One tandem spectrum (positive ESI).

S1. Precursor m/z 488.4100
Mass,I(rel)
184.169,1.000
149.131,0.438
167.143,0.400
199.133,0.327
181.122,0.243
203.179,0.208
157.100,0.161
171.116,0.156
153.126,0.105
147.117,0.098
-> Ion formula probably C31H54NO3+. tR 6.0 min.
Annotated peaks: 147.117 C11H15+; 153.126 C10H17O+; 167.143 C11H19O+; 171.116 C13H15+; 181.122 C11H17O2+; 184.169 C11H22NO+; 203.179 C15H23+

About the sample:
MS platform: maXis
Study design: Synthetic mixtures of acyl esters were made by esterification with fatty acids of different chain lengths and analysed by LC-MS/MS to create reference MS/MS spectra. These spectra support reverse metabolomics searches of public data. No biological comparison is designed.
This injection: material: synthetic acyl ester mixture with fatty acid C20:4; run type: standard; method: LC-MS/MS, maXis Q-ToF, positive mode
Study: Synthetic mixtures of acyl esters
Tags: acyl esters, lipid
Accession: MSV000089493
